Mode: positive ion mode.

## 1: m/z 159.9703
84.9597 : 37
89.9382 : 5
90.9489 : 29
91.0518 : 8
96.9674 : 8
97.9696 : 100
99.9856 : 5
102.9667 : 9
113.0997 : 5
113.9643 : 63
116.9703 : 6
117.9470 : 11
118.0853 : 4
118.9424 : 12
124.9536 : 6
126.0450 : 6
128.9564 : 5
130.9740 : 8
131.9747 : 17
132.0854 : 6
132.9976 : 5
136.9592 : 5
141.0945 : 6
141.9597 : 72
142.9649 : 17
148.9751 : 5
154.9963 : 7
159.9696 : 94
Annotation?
Likely inorganic or metal-containing ion. Retention time: 1.1 min.

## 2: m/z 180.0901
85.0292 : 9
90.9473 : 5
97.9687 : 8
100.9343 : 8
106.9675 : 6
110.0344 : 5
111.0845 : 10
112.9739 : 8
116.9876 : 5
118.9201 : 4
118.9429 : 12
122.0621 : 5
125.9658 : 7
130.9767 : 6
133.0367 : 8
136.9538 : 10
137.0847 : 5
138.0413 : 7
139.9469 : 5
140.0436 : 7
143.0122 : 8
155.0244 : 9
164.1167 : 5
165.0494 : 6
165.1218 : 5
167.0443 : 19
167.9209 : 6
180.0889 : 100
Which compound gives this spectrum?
Precursor loses HNCO to 137.0847. Formula: undetermined. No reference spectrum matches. Retention time: 1.1 min.

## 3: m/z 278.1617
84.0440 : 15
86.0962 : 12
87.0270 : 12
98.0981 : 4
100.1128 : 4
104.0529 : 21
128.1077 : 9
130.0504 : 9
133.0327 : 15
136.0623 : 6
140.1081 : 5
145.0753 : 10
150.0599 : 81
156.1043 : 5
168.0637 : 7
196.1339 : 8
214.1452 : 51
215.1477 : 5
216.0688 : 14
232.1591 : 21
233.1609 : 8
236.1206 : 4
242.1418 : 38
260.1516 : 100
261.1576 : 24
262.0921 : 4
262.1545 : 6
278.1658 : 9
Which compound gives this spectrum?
Precursor loses H2O to 260.1516, 2 H2O to 242.1418, CH2O2 + H2O to 214.1452. C12H24NO6+; most likely C12H23NO6 as [M+H]+. No structure assigned. Retention time: 1.2 min.

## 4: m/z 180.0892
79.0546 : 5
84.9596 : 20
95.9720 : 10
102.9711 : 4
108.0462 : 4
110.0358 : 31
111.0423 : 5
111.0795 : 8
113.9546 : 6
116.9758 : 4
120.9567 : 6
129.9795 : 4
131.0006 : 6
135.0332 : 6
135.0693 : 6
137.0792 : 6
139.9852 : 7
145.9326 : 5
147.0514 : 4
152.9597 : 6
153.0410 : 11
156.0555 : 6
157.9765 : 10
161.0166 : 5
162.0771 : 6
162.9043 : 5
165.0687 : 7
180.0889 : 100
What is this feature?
Best ion formula, uncertain: C7H10N5O+. Retention time: 1.3 min.

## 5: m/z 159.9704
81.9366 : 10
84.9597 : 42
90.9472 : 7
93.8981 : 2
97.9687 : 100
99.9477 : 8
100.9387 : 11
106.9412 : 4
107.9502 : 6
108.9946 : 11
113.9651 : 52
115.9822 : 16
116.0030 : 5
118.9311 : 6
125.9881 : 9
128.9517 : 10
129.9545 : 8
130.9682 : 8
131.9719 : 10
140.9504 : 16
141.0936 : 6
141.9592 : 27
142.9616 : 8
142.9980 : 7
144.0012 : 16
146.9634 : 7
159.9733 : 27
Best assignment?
Precursor loses H2O to 141.9592, CH2O2 to 113.9651. Fragments: 141.9592 C4NO3S+, 113.9651 C3NO2S+. Best ion formula, uncertain: C4H2NO4S+. Retention time: 1.2 min.

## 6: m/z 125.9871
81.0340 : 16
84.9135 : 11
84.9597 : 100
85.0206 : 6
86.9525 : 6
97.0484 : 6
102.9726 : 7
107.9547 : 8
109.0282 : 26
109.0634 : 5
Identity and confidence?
Likely inorganic or metal-containing ion. This scan alone may not settle the call. Retention time: 1.2 min.

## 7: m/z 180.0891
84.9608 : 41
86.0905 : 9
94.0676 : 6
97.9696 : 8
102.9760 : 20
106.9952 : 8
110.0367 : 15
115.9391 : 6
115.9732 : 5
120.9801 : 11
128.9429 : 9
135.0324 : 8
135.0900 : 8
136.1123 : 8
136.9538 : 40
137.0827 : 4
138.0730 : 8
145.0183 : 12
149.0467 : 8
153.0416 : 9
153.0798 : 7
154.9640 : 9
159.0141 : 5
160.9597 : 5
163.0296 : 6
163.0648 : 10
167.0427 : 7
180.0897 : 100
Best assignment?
Precursor loses CH5N to 149.0467. Best ion formula, uncertain: C7H10N5O+. The call may need more than this one scan. Much of the strong signal is not assigned to this ion. Retention time: 1.2 min.

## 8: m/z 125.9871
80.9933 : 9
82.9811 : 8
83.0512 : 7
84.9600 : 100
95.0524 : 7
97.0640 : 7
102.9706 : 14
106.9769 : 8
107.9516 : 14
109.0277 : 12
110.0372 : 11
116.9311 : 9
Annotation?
Likely inorganic or metal-containing ion. This scan alone may not settle the call. Retention time: 1.2 min.

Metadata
Organism: Homo sapiens
Instrument: maXis
Study design: Fecal metabolomics of infants sampled at two time points, with some infants classed by rotavirus vaccine response. The design allows comparison of time points and of responders versus non-responders.
Sample: clinical group: rotavirus vaccine responder; recent antibiotic use: <1 month; material: stool; extract: ethanol extraction
Dataset: CMI - UVA Fecal Metabolomics 10.11.2018
Keywords: CMI, GNPS, Fecal, Metabolomics
MassIVE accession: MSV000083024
